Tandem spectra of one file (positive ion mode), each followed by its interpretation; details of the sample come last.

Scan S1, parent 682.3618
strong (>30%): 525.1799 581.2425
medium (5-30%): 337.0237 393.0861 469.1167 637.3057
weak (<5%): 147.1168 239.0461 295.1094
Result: Formula candidates: C44H48N3O4+ (score 0.15, explains 96%). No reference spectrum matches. It comes off at 22.8 min.

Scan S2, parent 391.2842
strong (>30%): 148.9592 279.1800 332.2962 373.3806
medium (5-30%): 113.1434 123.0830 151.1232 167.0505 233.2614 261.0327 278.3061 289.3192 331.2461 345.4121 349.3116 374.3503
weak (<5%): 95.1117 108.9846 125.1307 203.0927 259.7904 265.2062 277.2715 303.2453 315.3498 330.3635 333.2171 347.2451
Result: Tentative composition C24H39O4+. This scan alone may not settle the call. Some main peaks are unassigned, so the spectrum may be mixed. It comes off at 22.6 min.

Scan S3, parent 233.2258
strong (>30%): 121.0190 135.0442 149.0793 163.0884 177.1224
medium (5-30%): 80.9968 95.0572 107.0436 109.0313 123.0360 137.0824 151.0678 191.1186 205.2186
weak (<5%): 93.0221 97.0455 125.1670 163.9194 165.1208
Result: Composition C17H29+; not identified further. This scan alone may not settle the call. Some main peaks are unassigned, so the spectrum may be mixed. It comes off at 22.2 min.

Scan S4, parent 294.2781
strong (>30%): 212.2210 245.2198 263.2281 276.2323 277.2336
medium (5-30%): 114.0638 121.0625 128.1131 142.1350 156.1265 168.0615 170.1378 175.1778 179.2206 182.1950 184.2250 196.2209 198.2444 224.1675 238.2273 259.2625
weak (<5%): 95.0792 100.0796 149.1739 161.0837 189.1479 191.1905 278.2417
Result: Composition C19H36NO+; not identified further. This scan alone may not settle the call. Some main peaks are unassigned, so the spectrum may be mixed. It comes off at 22.6 min.

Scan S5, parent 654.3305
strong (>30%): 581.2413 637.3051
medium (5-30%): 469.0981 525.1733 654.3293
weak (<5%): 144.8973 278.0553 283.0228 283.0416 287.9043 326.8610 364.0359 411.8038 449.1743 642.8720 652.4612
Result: [M+NH4]+ of C33H50O8P2; a weak lead is CC(C)(C)c1ccc(OP2(=O)OCC3(CO2)COP(=O)(Oc2ccc(C(C)(C)C)cc2C(C)(C)C)OC3)c(C(C)(C)C)c1 or something close to it. Confidence 0.51. It comes off at 22.7 min.
Peaks:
654.3293: precursor
637.3051: C33H51O8P2+ (NH3 lost)
581.2413: C29H43O8P2+ (C4H11N lost)
278.0553: C6H18NO7P2+
Possible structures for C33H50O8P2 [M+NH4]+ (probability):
CC(C)(C)c1ccc(OP2(=O)OCC3(CO2)COP(=O)(Oc2ccc(C(C)(C)C)cc2C(C)(C)C)OC3)c(C(C)(C)C)c1 (39%)
something else (61%)

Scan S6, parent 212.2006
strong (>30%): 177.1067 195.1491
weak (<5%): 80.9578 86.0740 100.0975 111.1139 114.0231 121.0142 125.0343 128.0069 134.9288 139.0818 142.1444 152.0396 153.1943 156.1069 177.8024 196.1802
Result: Composition C13H26NO+; not identified further. This scan alone may not settle the call. Some main peaks are unassigned, so the spectrum may be mixed. It comes off at 22.6 min.

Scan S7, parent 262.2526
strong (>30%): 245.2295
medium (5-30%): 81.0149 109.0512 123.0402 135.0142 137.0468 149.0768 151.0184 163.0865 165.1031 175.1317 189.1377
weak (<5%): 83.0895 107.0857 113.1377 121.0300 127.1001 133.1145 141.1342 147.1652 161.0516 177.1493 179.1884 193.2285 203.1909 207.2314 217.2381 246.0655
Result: Composition C18H32N+; not identified further. This scan alone may not settle the call. It comes off at 22.5 min.

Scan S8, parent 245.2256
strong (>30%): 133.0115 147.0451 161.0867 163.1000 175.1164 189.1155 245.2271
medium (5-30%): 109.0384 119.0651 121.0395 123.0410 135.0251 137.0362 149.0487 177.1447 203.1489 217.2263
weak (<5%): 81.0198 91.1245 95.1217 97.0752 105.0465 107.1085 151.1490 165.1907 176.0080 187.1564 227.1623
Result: Composition C18H29+; not identified further. This scan alone may not settle the call. Some main peaks are unassigned, so the spectrum may be mixed. It comes off at 22.7 min.

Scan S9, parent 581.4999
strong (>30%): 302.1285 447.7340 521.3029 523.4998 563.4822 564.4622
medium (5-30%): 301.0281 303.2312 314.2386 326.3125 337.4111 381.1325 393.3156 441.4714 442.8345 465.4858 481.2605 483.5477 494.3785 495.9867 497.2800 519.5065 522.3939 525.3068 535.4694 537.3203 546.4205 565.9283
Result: Tentative composition C36H66N2NaO2+. This ion alone may not settle the call. It comes off at 22.4 min.

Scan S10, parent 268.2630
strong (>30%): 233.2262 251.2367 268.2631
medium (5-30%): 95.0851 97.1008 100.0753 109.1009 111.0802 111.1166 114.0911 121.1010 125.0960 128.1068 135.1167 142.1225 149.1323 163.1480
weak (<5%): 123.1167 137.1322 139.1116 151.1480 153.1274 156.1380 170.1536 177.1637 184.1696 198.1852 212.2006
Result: Tentatively the lipid FA 17:1 amide (C17H33NO, [M+H]+). Confidence 0.59. It comes off at 23.2 min.
Peaks:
268.2631: precursor
251.2367: C17H31O+ (NH3 lost)
233.2262: C17H29+ (H2O + NH3 lost)
212.2006: C13H26NO+ (C4H8 lost)
198.1852: C12H24NO+ (C5H10 lost)
184.1696: C11H22NO+ (C6H12 lost)
170.1536: C10H20NO+ (C7H14 lost)
156.1380: C9H18NO+
153.1274: C10H17O+
151.1480: C11H19+
142.1225: C8H16NO+
139.1116: C9H15O+
137.1322: C10H17+
135.1167: C10H15+
128.1068: C7H14NO+
125.0960: C8H13O+
123.1167: C9H15+
121.1010: C9H13+
114.0911: C6H12NO+
111.1166: C8H15+
111.0802: C7H11O+
109.1009: C8H13+
100.0753: C5H10NO+
97.1008: C7H13+
95.0851: C7H11+

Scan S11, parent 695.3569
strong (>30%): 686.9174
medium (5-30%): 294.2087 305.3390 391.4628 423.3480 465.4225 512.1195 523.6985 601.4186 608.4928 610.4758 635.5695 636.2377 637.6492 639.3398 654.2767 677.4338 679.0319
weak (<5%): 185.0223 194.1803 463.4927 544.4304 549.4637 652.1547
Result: Tentative composition C35H57N2O8P2+. This ion alone may not settle the call. Some main peaks are unassigned, so the spectrum may be mixed. It comes off at 22.8 min.

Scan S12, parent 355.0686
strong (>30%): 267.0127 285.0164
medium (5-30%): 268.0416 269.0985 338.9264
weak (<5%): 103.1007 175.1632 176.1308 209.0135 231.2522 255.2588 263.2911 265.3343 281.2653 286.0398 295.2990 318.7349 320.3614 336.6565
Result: Likely siloxane background ion. This scan alone may not settle the call. Confidence 0.93. It comes off at 22.1 min.

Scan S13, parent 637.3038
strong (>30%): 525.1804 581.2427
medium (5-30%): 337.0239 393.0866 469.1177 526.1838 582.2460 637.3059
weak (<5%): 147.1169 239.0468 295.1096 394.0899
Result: Tentative composition C33H51O8P2+. Confidence 0.58. It comes off at 22.7 min.
Peaks:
637.3059: precursor
581.2427: C29H43O8P2+ (C4H8 lost)
525.1804: C25H35O8P2+
469.1177: C21H27O8P2+
393.0866: C15H23O8P2+
337.0239: C11H15O8P2+
Possible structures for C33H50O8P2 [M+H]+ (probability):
CC(C)(C)c1ccc(OP2(=O)OCC3(CO2)COP(=O)(Oc2ccc(C(C)(C)C)cc2C(C)(C)C)OC3)c(C(C)(C)C)c1 (29%)
something else (71%)

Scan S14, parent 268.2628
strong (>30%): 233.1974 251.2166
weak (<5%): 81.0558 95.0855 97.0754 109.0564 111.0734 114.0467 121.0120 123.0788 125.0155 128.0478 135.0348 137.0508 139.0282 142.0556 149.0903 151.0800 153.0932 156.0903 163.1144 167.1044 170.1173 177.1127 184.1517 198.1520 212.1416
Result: Composition C17H34NO+; not identified further. This scan alone may not settle the call. Some main peaks are unassigned, so the spectrum may be mixed. It comes off at 22.1 min.

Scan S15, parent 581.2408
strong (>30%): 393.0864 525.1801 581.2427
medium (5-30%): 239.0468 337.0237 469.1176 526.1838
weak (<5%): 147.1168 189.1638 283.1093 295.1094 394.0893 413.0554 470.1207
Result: Losses from the precursor: C4H8 to 525.1801. Fragments with one fitting formula: 147.1168 C11H15+. No formula scored well. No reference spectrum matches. It comes off at 23.3 min.

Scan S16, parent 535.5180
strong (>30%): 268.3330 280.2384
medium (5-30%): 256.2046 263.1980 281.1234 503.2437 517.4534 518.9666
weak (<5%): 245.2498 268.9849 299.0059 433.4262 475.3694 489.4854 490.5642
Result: Tentative composition C34H67N2O2+. This ion alone may not settle the call. Confidence 0.60. It comes off at 23.2 min.

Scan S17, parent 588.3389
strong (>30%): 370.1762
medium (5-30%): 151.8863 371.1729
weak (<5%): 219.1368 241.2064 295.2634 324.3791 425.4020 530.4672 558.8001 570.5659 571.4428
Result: Likely CC(C)(C)c1cc(Cn2c(=O)[nH]c(=O)n(Cc3cc(C(C)(C)C)c(O)c(C(C)(C)C)c3)c2=O)cc(C(C)(C)C)c1O (C33H47N3O5, [M+Na]+). This scan alone may not settle the call. Confidence 0.71. It comes off at 22.7 min.
Peaks:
371.1729: C22H24N2NaO2+
Possible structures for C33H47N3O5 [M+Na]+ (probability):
CC(C)(C)c1cc(Cn2c(=O)[nH]c(=O)n(Cc3cc(C(C)(C)C)c(O)c(C(C)(C)C)c3)c2=O)cc(C(C)(C)C)c1O (71%)
something else (29%)

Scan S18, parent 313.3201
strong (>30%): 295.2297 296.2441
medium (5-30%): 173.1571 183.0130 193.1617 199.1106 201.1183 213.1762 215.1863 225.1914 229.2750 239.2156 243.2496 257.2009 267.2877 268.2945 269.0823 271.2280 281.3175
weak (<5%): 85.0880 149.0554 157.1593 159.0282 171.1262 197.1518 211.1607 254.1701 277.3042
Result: Tentative composition C19H41N2O+. This scan alone may not settle the call. Some main peaks are unassigned, so the spectrum may be mixed. It comes off at 22.3 min.

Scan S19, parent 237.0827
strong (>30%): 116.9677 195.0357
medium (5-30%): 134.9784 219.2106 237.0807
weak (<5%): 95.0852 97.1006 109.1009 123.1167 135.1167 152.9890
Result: Reads as calcium adduct ion (CaC8H21O3S+). Confidence 0.93. It comes off at 22.0 min.

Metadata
Organism: Homo sapiens
MS platform: LTQ Orbitrap Velos
Run details: method: lipidomics, positive mode; treatment: MERS-CoV delta35 mutant infection; time: 12 hours; material: Calu-3 2B4 cells
Data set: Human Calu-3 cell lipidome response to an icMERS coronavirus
